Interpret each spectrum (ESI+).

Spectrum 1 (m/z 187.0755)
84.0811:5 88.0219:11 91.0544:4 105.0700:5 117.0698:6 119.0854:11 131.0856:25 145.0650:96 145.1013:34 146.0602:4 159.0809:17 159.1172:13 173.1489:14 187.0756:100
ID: Mass differences fit CO to 159.0809, C2H2O to 145.0650. Assigned ions: 145.0650 C10H9O+, 131.0856 C10H11+. Ion formula probably C12H11O2+. It comes off at 3.3 min.

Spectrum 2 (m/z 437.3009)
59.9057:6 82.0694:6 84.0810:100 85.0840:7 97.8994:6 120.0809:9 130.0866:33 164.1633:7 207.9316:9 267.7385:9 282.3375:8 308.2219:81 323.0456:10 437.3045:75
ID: Formula candidates: C24H41N2O5+ (53% of fragment height). Assuming C24H41N2O5+: main product ions: 308.2219 C18H30NO3+, 84.0810 C5H10N+. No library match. It comes off at 3.3 min.

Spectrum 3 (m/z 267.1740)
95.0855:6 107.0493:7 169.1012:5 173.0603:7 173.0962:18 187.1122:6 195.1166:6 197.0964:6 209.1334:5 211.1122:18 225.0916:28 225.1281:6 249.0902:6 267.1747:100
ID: Mass differences fit C3H6 to 225.1281, C4H8 to 211.1122. Main product ions: 211.1122 C15H15O+, 173.0962 C12H13O+, 107.0493 C7H7O+. Composition C19H23O+; not identified further. It comes off at 3.3 min.

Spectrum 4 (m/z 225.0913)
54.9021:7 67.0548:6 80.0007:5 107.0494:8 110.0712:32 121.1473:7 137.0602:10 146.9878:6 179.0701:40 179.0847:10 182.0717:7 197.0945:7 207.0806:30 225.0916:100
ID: Mass differences fit H2O to 207.0806. Composition C15H13O2+; not identified further. A better scan would help confirm this. It comes off at 3.3 min.

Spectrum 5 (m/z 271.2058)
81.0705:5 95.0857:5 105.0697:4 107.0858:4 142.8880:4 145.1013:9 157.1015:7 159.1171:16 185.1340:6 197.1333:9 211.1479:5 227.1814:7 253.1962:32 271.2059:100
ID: Mass differences fit H2O to 253.1962. Peaks explained: 253.1962 C19H25+, 197.1333 C15H17+, 159.1171 C12H15+, 145.1013 C11H13+. Tentatively Dehydroepiandrosterone, CC12CCC3C(CC=C4CC(O)CCC43C)C1CCC2=O or a related isomer (C19H28O2, [M+H-H2O]+). It comes off at 3.3 min.
Ranked candidates for C19H28O2 [M+H-H2O]+: Dehydroepiandrosterone, CC12CCC3C(CC=C4CC(O)CCC43C)C1CCC2=O, p=21% | CC12CCC3C(CCC4=CCC(O)CC43C)C1CCC2=O, p=10% | CC12CCC3C(CC=C4CCCC(O)C43C)C1CCC2=O, p=6% | other, p=63%

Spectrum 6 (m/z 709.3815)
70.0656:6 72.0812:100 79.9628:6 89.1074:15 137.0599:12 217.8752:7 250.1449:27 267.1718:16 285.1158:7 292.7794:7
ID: Fragments with one fitting formula: 89.1074 C4H13N2+, 72.0812 C4H10N+, 70.0656 C4H8N+. No formula scored well. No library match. It comes off at 3.3 min.

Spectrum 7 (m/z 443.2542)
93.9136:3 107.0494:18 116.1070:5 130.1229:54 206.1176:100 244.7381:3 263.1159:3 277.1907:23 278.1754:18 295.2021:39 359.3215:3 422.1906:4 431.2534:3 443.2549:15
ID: Main product ions: 295.2021 C16H27N2O3+, 206.1176 C12H16NO2+, 130.1229 C7H16NO+. C25H35N2O5+; most likely C25H34N2O5 as [M+H]+. No structure assigned. It comes off at 3.3 min.
Ranked candidates for C25H34N2O5 [M+H]+: O=C(CCc1ccc(O)cc1)NCCCN(CCCCO)C(=O)CCc1ccc(O)cc1 (in silico), p=18% | other, p=82%

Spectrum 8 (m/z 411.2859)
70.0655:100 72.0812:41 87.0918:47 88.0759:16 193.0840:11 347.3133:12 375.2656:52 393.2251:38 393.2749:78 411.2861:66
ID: Mass differences fit H2O to 393.2749, 2 H2O to 375.2656. Main product ions: 393.2749 C22H37N2O4+, 70.0655 C4H8N+. C22H39N2O5+; most likely C22H38N2O5 as [M+H]+. No structure assigned. It comes off at 3.3 min.

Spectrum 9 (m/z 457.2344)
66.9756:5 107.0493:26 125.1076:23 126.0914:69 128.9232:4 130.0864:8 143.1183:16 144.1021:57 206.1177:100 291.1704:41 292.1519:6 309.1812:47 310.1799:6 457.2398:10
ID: Fragments: 309.1812 C16H25N2O4+, 291.1704 C16H23N2O3+, 206.1177 C12H16NO2+, 144.1021 C7H14NO2+, 126.0914 C7H12NO+, 107.0493 C7H7O+. Ion formula probably C25H33N2O6+. It comes off at 3.3 min.
Ranked candidates for C25H32N2O6 [M+H]+: O=C(O)CCCN(CCCNC(=O)CCc1ccc(O)cc1)C(=O)CCc1ccc(O)cc1 (in silico), p=12% | other, p=88%

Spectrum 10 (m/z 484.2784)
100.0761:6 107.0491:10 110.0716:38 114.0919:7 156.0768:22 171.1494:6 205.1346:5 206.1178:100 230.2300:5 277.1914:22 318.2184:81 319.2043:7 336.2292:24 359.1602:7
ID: [M+H]+ of C27H37N3O5; best candidate, uncertain: CC(=O)NCCCCN(CCCNC(=O)CCc1ccc(O)cc1)C(=O)CCc1ccc(O)cc1. It comes off at 3.4 min.
Ranked candidates for C27H37N3O5 [M+H]+: CC(=O)NCCCCN(CCCNC(=O)CCc1ccc(O)cc1)C(=O)CCc1ccc(O)cc1, p=64% | other, p=36%

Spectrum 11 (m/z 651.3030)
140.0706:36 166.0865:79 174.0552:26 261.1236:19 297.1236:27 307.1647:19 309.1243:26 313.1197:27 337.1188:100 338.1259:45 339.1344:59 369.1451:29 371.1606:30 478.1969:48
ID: Peaks explained: 478.1969 C26H28N3O6+, 371.1606 C20H23N2O5+, 339.1344 C19H19N2O4+, 337.1188 C19H17N2O4+, 166.0865 C9H12NO2+, 140.0706 C7H10NO2+. C34H43N4O9+; most likely C34H42N4O9 as [M+H]+. No structure assigned. It comes off at 3.4 min.

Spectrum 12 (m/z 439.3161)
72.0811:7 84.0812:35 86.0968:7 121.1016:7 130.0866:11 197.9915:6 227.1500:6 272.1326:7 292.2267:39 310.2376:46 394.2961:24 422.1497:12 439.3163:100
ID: Mass differences fit CH3NO to 394.2961. Formula candidates: C24H43N2O5+ (76% of fragment height). Assuming C24H43N2O5+: fragments: 310.2376 C18H32NO3+, 292.2267 C18H30NO2+, 84.0812 C5H10N+. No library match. It comes off at 3.4 min.

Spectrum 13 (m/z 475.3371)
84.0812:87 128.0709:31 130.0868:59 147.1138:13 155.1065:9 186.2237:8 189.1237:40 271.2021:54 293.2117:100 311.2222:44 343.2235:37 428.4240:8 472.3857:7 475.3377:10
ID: Peaks explained: 130.0868 C6H12NO2+, 84.0812 C5H10N+. Ion formula probably C24H47N2O7+. It comes off at 3.4 min.

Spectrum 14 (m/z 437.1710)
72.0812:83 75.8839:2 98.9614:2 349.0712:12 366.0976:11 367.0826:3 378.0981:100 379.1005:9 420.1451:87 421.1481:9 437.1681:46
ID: Mass differences fit NH3 to 420.1451, C3H9N to 378.0981. Fragment formulas: 420.1451 C24H22NO6+, 378.0981 C21H16NO6+, 72.0812 C4H10N+. Ion formula probably C24H25N2O6+. It comes off at 3.4 min.

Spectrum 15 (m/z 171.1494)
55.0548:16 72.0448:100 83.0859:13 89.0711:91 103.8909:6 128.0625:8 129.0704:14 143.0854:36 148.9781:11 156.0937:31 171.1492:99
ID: Peaks explained: 89.0711 C3H9N2O+, 83.0859 C6H11+, 72.0448 C3H6NO+, 55.0548 C4H7+. [M+H]+ of C9H18N2O; best candidate, uncertain: 3-Cyclohexyl-1,1-dimethylurea, CN(C)C(=O)NC1CCCCC1. It comes off at 3.5 min.
Ranked candidates for C9H18N2O [M+H]+: 3-Cyclohexyl-1,1-dimethylurea, CN(C)C(=O)NC1CCCCC1, p=54% | other, p=46%

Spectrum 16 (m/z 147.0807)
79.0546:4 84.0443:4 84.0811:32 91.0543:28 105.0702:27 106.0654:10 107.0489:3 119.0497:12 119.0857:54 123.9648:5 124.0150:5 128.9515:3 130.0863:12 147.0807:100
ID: Mass differences fit CO to 119.0857, C2H4 to 119.0497, C2H2O to 105.0702. Fragments with one fitting formula: 119.0857 C9H11+, 106.0654 C7H8N+, 105.0702 C8H9+, 91.0543 C7H7+, 84.0811 C5H10N+. Often a marker: 91.0543 (benzyl or tropylium), 84.0811 (lysine or pipecolate immonium); isomers are possible. No formula scored well. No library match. It comes off at 3.5 min.

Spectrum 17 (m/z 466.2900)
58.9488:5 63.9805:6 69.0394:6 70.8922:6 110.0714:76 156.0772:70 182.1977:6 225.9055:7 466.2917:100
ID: Ion formula probably C24H40N3O6+. Class: Carboxylic acids and derivatives. A better scan would help confirm this. It comes off at 3.5 min.

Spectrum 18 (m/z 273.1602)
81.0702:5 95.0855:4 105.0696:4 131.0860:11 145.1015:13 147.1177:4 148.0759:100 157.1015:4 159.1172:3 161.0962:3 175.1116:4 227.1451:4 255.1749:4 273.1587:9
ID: Ion formula probably C16H21N2O2+. A better scan would help confirm this. It comes off at 3.5 min.

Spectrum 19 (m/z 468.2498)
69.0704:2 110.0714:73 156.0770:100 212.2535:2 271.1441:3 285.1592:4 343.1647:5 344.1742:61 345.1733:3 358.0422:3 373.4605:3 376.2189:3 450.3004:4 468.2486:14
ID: Ion formula probably C26H34N3O5+. This spectrum alone may not be enough to confirm it. It comes off at 3.5 min.

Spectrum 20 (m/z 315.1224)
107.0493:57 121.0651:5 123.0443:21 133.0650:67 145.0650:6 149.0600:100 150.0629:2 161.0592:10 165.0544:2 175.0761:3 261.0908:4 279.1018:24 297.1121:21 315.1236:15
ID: Mass differences fit H2O to 297.1121, 2 H2O to 279.1018. Assigned ions: 149.0600 C9H9O2+, 133.0650 C9H9O+. C18H19O5+; most likely C18H18O5 as [M+H]+. No structure assigned. It comes off at 3.6 min.
Ranked candidates for C18H18O5 [M+H]+: 4-Hydroxyenterolactone, O=C1OCC(Cc2cccc(O)c2)C1Cc1ccc(O)c(O)c1, p=23% | 4'-Hydroxyenterolactone, O=C1OCC(Cc2ccc(O)c(O)c2)C1Cc1cccc(O)c1, p=20% | 5-Hydroxyenterolactone, O=C1OCC(Cc2cccc(O)c2)C1Cc1cc(O)cc(O)c1, p=6% | 2'-Hydroxyenterolactone, O=C1OCC(Cc2cccc(O)c2O)C1Cc1cccc(O)c1, p=5% | other, p=46%

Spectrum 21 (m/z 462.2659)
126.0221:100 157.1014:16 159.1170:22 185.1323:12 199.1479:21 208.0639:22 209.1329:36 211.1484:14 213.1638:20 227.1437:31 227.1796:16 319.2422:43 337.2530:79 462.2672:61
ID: Peaks explained: 337.2530 C24H33O+, 126.0221 C2H8NO3S+. Ion formula probably C26H40NO4S+. It comes off at 3.6 min.

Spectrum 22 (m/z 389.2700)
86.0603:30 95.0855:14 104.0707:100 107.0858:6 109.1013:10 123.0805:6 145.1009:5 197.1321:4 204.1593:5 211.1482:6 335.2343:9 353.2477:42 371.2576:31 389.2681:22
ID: Ion formula probably C24H37O4+. A better scan would help confirm this. Some main peaks are unassigned, so the spectrum may be mixed. It comes off at 3.6 min.

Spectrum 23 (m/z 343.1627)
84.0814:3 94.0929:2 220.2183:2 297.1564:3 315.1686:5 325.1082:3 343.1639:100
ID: Mass differences fit CO to 315.1686, CH2O2 to 297.1564. Fragments: 315.1686 C16H24N2NaO3+, 297.1564 C16H22N2NaO2+, 84.0814 C5H10N+. Ion formula probably C17H24N2NaO4+. It comes off at 3.7 min.
Ranked candidates for C17H24N2O4 [M+Na]+: CCOC(=O)C1CCCN(c2c(N3CCCCC3)c(=O)c2=O)C1, p=7% | CC(C)(C)OCC1C(=O)NCCN1C(OC=O)c1ccccc1, p=3% | other, p=90%

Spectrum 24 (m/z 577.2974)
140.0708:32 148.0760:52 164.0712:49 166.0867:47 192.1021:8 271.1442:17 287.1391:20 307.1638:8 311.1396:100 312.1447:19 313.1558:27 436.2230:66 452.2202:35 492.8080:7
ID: Fragments with one fitting formula: 140.0708 C7H10NO2+. No formula scored well. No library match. It comes off at 3.7 min.

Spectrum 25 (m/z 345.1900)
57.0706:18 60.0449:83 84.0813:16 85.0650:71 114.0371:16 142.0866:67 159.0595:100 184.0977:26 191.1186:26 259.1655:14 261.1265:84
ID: Fragments with one fitting formula: 142.0866 C7H12NO2+, 85.0650 C5H9O+, 84.0813 C5H10N+, 60.0449 C2H6NO+, 57.0706 C4H9+. Often a marker: 84.0813 (lysine or pipecolate immonium); isomers are possible. No formula scored well. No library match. It comes off at 3.8 min.

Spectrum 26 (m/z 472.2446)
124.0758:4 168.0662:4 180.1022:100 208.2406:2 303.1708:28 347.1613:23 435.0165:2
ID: Formula candidates: C25H34N3O6+ (89% of fragment height); C23H39NO7P+ (89% of fragment height). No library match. It comes off at 3.8 min.

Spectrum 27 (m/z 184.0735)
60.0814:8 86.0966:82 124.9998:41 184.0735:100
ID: Mass differences fit C3H9N to 124.9998, H3PO4 to 86.0966. Fragments: 124.9998 C2H6O4P+, 86.0966 C5H12N+, 60.0814 C3H10N+. [M]+ of C5H15NO4P; best candidate, uncertain: Phosphocholine, C[N+](C)(C)CCOP(=O)([O-])O. It comes off at 3.8 min.
Ranked candidates for C5H14NO4P [M]+: Phosphocholine, C[N+](C)(C)CCOP(=O)([O-])O, p=63% | other, p=37%

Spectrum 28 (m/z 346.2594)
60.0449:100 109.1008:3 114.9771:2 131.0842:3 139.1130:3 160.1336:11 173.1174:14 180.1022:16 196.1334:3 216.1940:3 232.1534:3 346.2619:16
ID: Formula candidates: C18H36NO5+ (75% of fragment height). Assuming C18H36NO5+: peaks explained: 180.1022 C10H14NO2+, 173.1174 C9H17O3+, 160.1336 C8H18NO2+, 60.0449 C2H6NO+. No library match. It comes off at 3.8 min.

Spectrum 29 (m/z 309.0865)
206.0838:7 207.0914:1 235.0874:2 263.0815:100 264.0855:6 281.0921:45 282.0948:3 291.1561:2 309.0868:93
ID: Mass differences fit CO to 281.0921, CH2O2 to 263.0815. Main product ions: 281.0921 C16H13N2O3+, 263.0815 C16H11N2O2+. Likely Flazin, O=C(O)c1cc2c([nH]c3ccccc32)c(-c2ccc(CO)o2)n1 (C17H12N2O4, [M+H]+). It comes off at 3.8 min.
Ranked candidates for C17H12N2O4 [M+H]+: Flazin, O=C(O)c1cc2c([nH]c3ccccc32)c(-c2ccc(CO)o2)n1, p=75% | other, p=25%

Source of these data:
Source: Mus musculus
Instrument: Q Exactive
Sample: method: C18 reverse phase, positive mode, Q Exactive; material: feces; time: day -1; social defeat: SD; setting: chronic disruption of rhythms; latitude and longitude as deposited: 40.10 N, 107.25 W; treatment: vehicle (borate-buffered saline); strain: C57BL/6N
Study: ONR Primary - Stool
